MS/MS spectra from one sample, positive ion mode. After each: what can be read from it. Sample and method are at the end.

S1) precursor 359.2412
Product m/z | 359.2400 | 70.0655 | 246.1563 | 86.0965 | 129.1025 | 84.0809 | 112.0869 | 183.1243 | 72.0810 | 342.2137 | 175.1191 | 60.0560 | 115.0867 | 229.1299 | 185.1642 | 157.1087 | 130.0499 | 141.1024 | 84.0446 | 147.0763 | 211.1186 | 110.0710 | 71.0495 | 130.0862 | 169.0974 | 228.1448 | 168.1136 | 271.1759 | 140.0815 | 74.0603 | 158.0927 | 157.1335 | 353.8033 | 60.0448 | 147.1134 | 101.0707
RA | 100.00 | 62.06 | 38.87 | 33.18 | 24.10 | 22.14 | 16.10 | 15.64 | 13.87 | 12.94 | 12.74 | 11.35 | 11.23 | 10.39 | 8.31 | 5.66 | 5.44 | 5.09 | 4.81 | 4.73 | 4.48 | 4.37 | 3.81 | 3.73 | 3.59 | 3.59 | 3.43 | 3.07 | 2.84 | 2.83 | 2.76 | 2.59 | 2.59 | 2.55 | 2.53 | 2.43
ion | C15H31N6O4+ (precursor) | C4H8N+ | C9H20N5O3+ | C5H12N+ | C6H13N2O+ | C5H10N+ | C5H10N3+ | C8H15N4O+ | C4H10N+ | C15H28N5O4+ loss of NH3 | C6H15N4O2+ | - | C5H11N2O+ | C9H17N4O3+ | C10H21N2O+ | C6H13N4O+ | C5H8NO3+ | C7H13N2O+ | C4H6NO+ | C5H11N2O3+ | C9H15N4O2+ | C5H8N3+ | C4H7O+ | C6H12NO2+ | C8H13N2O2+ | C9H18N5O2+ | C8H14N3O+ | C12H23N4O3+ loss of C3H8N2O | C6H10N3O+ | C3H8NO+ | C6H12N3O2+ | C8H17N2O+ | - | C2H6NO+ | C6H15N2O2+ | -
ID: Tentatively Arg-Ala-Ile, CCC(C)C(NC(=O)C(C)NC(=O)C(N)CCCN=C(N)N)C(=O)O or a related isomer (C15H30N6O4, [M+H]+). Likely class: Polypeptides. Estimated probability 0.52. It comes off at 0.5 min.
Possible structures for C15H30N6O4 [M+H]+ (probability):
- 27% Arg-Ala-Ile, CCC(C)C(NC(=O)C(C)NC(=O)C(N)CCCN=C(N)N)C(=O)O
- 4% Arg-Ala-Leu, CC(C)CC(NC(=O)C(C)NC(=O)C(N)CCCN=C(N)N)C(=O)O
- 69% something else

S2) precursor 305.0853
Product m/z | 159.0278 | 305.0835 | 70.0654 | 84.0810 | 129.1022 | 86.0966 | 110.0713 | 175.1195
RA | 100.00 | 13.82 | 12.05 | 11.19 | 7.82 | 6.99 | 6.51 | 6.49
ion | C5H4N4NaO+ | C11H14N4NaO5+ (precursor) | C4H8N+ | C5H10N+ | - | C5H12N+ | C5H8N3+ | -
ID: Ion formula probably C11H14N4NaO5+. This spectrum alone may not be enough to confirm it. Estimated probability 0.63. It comes off at 0.5 min.

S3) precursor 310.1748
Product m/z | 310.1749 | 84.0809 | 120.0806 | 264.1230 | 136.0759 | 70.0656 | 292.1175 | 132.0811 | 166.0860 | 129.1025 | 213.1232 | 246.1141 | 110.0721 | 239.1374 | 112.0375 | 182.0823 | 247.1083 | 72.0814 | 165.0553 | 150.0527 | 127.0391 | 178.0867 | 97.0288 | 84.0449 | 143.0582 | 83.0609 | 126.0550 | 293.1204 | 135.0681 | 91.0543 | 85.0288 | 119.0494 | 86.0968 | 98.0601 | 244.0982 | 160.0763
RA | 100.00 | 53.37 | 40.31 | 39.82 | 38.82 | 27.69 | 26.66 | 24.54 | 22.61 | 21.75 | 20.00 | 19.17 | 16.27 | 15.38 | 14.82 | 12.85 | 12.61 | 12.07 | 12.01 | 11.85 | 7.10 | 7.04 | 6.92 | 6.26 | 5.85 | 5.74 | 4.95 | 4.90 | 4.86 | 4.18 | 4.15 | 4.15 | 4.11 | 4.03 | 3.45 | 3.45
ion | C15H24N3O4+ (precursor) | C5H10N+ | C8H10N+ | C14H18NO4+ loss of CH6N2 | C8H10NO+ | C4H8N+ | - | C9H10N+ | C9H12NO2+ | C6H13N2O+ | C10H17N2O3+ loss of C5H7NO | - | C5H8N3+ | - | - | - | C13H15N2O3+ loss of C2H9NO | C4H10N+ | C9H9O3+ | - | C6H7O3+ | C10H12NO2+ | C5H5O2+ | C4H6NO+ | - | C4H7N2+ | C6H8NO2+ | - | - | C7H7+ | C4H5O2+ | C8H7O+ | C5H12N+ | C5H8NO+ | - | C10H10NO+
ID: Tentatively Pro-Pro-Pro, O=C(O)C1CCCN1C(=O)C1CCCN1C(=O)C1CCCN1 or a related isomer (C15H23N3O4, [M+H]+). This scan alone may not settle the call. Estimated probability 0.52. It comes off at 0.5 min.
Possible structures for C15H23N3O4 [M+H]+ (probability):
- 52% Pro-Pro-Pro, O=C(O)C1CCCN1C(=O)C1CCCN1C(=O)C1CCCN1
- 48% something else

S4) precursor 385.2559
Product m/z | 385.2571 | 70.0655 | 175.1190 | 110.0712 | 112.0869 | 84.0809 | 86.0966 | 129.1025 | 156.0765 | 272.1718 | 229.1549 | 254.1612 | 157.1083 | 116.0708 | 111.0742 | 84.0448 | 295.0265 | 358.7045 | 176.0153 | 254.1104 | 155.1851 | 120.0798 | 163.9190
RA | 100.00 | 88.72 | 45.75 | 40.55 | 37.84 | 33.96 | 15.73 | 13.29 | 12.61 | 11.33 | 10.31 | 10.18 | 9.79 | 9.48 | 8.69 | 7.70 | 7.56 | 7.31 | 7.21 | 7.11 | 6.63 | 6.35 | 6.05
ion | C17H33N6O4+ (precursor) | C4H8N+ | C6H15N4O2+ | C5H8N3+ | C5H10N3+ | C5H10N+ | C5H12N+ | C6H13N2O+ | C6H10N3O2+ | C11H22N5O3+ | C11H21N2O3+ | C11H20N5O2+ | C6H13N4O+ | C5H10NO2+ | - | C4H6NO+ | - | - | - | - | - | C8H10N+ | -
ID: C17H33N6O4+; most likely C17H32N6O4 as [M+H]+. No structure assigned. Estimated probability 0.98. It comes off at 0.5 min.
Possible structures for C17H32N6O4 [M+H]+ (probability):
- 9% Arg-Pro-Ile, CCC(C)C(NC(=O)C1CCCN1C(=O)C(N)CCCN=C(N)N)C(=O)O
- 5% Arg-Pro-Leu, CC(C)CC(NC(=O)C1CCCN1C(=O)C(N)CCCN=C(N)N)C(=O)O
- 86% something else

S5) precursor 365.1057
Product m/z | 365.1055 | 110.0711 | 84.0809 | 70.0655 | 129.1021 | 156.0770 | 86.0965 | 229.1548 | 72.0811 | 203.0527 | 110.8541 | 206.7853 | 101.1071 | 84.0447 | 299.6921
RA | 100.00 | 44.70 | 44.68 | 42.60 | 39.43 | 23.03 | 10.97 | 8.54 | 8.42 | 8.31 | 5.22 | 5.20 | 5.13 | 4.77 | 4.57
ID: Mass differences fit C6H10O5 to 203.0527. Low-mass fragments fit 129.1021 C6H13N2O+, 110.0711 C5H8N3+, 101.1071 C5H13N2+, 86.0965 C5H12N+, 84.0809 C5H10N+, 84.0447 C4H6NO+, 72.0811 C4H10N+, 70.0655 C4H8N+. It comes off at 0.5 min.

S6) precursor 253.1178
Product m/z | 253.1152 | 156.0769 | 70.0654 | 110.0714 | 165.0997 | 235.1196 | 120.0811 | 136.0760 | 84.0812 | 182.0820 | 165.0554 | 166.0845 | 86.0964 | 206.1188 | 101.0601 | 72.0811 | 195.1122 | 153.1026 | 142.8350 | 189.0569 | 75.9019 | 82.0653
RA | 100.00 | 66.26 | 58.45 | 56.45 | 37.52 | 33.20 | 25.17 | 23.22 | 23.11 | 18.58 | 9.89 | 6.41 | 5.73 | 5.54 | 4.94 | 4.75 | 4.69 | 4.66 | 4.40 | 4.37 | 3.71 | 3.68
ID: Low-mass fragments fit 153.1026 C8H13N2O+, 136.0760 C8H10NO+, 120.0811 C8H10N+, 110.0714 C5H8N3+, 101.0601 C5H9O2+, 86.0964 C5H12N+, 84.0812 C5H10N+, 82.0653 C5H8N+, 72.0811 C4H10N+, 70.0654 C4H8N+. It comes off at 0.5 min.

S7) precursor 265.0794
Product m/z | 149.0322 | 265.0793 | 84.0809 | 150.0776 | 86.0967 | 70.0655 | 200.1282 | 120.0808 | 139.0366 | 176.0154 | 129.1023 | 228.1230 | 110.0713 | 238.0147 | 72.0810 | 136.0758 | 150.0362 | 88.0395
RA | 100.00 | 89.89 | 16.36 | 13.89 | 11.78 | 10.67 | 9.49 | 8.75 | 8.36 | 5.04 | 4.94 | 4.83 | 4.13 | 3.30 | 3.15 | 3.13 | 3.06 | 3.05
ion | C5H6N2NaO2+ | C10H14N2NaO5+ (precursor) | C5H10N+ | - | C5H12N+ | C4H8N+ | - | C8H10N+ | C5H8NaO3+ | - | C6H13N2O+ | - | - | - | - | - | - | -
ID: Tentatively Thymidine, Cc1cn(C2CC(O)C(CO)O2)c(=O)[nH]c1=O (C10H14N2O5, [M+Na]+). Likely class: Pyrimidine nucleosides. Estimated probability 0.62. It comes off at 0.5 min.
Possible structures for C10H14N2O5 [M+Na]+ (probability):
- 62% Thymidine, Cc1cn(C2CC(O)C(CO)O2)c(=O)[nH]c1=O
- 3% Cc1cn(C2OCC(O)C2CO)c(=O)nc1O
- 35% something else

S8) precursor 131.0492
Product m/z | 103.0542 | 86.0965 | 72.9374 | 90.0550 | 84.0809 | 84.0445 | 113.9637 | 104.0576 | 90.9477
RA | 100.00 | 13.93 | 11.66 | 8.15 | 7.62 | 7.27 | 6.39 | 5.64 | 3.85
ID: Mass differences fit CO to 103.0542. Low-mass fragments fit 103.0542 C8H7+, 84.0809 C5H10N+. It comes off at 0.5 min.

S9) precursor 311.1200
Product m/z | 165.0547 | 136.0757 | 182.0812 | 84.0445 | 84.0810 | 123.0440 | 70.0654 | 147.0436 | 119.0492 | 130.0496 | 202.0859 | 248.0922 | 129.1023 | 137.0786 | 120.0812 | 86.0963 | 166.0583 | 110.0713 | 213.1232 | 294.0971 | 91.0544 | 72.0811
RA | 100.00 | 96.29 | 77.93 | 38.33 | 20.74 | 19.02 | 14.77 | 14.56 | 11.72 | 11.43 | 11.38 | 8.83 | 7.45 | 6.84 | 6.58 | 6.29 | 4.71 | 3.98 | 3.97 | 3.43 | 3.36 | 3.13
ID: Low-mass fragments fit 136.0757 C8H10NO+, 130.0496 C5H8NO3+, 129.1023 C6H13N2O+, 123.0440 C7H7O2+, 120.0812 C8H10N+, 86.0963 C5H12N+, 84.0810 C5H10N+, 84.0445 C4H6NO+, 70.0654 C4H8N+. It comes off at 0.5 min.

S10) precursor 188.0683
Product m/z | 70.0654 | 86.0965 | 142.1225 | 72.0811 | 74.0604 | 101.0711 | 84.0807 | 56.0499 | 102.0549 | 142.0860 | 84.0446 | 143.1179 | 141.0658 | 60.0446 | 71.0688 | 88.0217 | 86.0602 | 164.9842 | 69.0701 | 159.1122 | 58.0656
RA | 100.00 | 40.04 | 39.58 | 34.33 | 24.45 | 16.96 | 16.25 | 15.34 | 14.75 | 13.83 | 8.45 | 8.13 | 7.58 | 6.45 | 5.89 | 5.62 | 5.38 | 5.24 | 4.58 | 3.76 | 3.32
ion | C4H8N+ | - | - | - | C3H8NO+ | - | C5H10N+ | C3H6N+ | C4H8NO2+ loss of C5H3Na | - | C4H6NO+ | - | - | C2H6NO+ | - | - | C4H8NO+ | - | C5H9+ | - | -
ID: Ion formula probably C9H11NNaO2+. Possibly formed in the source. Estimated probability 0.73. It comes off at 0.5 min.

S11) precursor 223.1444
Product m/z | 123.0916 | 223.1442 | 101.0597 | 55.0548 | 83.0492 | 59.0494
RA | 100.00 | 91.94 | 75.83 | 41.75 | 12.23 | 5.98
ion | C7H11N2+ | C12H19N2O2+ (precursor) | C5H9O2+ | C4H7+ | C5H7O+ | C3H7O+
ID: Ion formula probably C12H19N2O2+. Estimated probability 0.84. It comes off at 0.6 min.

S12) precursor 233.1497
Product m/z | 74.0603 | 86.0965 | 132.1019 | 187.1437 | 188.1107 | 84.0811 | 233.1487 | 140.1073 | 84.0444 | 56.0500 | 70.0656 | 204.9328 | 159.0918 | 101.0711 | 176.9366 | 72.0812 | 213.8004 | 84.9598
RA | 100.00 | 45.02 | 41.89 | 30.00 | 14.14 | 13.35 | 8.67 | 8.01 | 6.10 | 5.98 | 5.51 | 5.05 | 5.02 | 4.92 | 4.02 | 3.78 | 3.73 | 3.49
ion | C3H8NO+ | C5H12N+ | C6H14NO2+ | C9H19N2O2+ loss of CH2O2 | - | C5H10N+ | C10H21N2O4+ (precursor) | C8H14NO+ loss of C2H7NO3 | C4H6NO+ | C3H6N+ | C4H8N+ | - | - | C4H9N2O+ | - | - | - | -
ID: C10H21N2O4+; most likely C10H20N2O4 as [M+H]+. No structure assigned. Estimated probability 0.95. It comes off at 0.6 min.
Possible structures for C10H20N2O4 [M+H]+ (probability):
- 30% Threonylleucine, CC(C)CC(NC(=O)C(N)C(C)O)C(=O)O
- 10% Thr-Ile, CCC(C)C(NC(=O)C(N)C(C)O)C(=O)O
- 60% something else

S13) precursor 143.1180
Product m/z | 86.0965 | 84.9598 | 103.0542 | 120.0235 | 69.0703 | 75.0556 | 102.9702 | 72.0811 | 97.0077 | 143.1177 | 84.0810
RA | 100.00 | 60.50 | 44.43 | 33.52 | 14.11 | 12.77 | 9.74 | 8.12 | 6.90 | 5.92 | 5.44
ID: Ion formula probably C7H15N2O+. Possibly formed in the source. Some main peaks are unassigned, so the spectrum may be mixed. It comes off at 0.6 min.

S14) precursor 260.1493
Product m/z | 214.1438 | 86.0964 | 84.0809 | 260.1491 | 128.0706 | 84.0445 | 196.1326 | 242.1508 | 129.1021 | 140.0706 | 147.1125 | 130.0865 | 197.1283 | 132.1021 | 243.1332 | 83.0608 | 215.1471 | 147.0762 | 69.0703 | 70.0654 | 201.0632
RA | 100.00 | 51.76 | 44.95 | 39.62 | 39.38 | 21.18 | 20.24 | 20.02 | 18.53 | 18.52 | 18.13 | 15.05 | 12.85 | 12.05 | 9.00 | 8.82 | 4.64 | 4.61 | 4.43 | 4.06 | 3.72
ion | C11H20NO3+ loss of CH2O2 | C5H12N+ | C5H10N+ | C12H22NO5+ (precursor) | C6H10NO2+ | C4H6NO+ | C11H18NO2+ loss of CH2O2 + H2O | - | - | C7H10NO2+ | - | C6H12NO2+ | - | C6H14NO2+ | - | - | - | - | C5H9+ | C4H8N+ | -
ID: C12H22NO5+; most likely C12H21NO5 as [M+H]+. No structure assigned. Likely class: Carboxylic acids and derivatives. Estimated probability 0.89. It comes off at 0.6 min.

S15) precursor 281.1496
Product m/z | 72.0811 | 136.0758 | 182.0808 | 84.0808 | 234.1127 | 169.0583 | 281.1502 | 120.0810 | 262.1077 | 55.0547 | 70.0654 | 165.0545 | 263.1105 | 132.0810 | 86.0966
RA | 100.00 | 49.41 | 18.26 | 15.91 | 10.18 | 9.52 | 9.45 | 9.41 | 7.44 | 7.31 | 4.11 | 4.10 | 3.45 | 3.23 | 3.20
ion | C4H10N+ | C8H10NO+ | C9H12NO3+ loss of C5H9NO | C5H10N+ | C13H16NO3+ loss of CH5NO | - | C14H21N2O4+ (precursor) | C8H10N+ | - | C4H7+ | C4H8N+ | C9H9O3+ | - | - | -
ID: Likely Val-Tyr, CC(C)C(N)C(=O)NC(Cc1ccc(O)cc1)C(=O)O or a close isomer (C14H20N2O4, [M+H]+). Likely class: Carboxylic acids and derivatives. Estimated probability 0.71. It comes off at 0.6 min.
Possible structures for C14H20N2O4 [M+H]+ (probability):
- 71% Val-Tyr, CC(C)C(N)C(=O)NC(Cc1ccc(O)cc1)C(=O)O
- 29% something else

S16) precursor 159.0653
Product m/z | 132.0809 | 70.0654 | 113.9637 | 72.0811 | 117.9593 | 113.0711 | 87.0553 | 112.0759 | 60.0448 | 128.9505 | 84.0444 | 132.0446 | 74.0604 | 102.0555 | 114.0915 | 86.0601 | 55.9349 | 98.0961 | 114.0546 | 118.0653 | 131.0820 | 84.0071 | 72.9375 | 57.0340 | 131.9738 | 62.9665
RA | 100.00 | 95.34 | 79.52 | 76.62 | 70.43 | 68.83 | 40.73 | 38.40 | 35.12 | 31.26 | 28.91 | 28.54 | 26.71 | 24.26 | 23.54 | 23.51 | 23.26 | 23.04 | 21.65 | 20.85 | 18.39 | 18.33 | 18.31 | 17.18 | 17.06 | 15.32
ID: Low-mass fragments fit 114.0546 C5H8NO2+, 113.0711 C5H9N2O+, 102.0555 C4H8NO2+, 87.0553 C3H7N2O+, 86.0601 C4H8NO+, 84.0444 C4H6NO+, 57.0340 C3H5O+. It comes off at 0.6 min.

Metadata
Organism or sample type: Rattus norvegicus
MS platform: Q Exactive
Preparation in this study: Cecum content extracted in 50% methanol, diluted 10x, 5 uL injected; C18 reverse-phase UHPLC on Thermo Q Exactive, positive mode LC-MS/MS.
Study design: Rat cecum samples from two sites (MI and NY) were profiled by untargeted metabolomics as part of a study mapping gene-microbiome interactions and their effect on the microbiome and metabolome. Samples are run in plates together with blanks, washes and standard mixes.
Setting: site NY
Extract: 50% MeOH
Material: cecum
Method: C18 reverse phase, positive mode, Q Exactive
Data set: CMI - SEED - Cecum Metabolomics
Keywords: rat, cecum, SEED, CMI
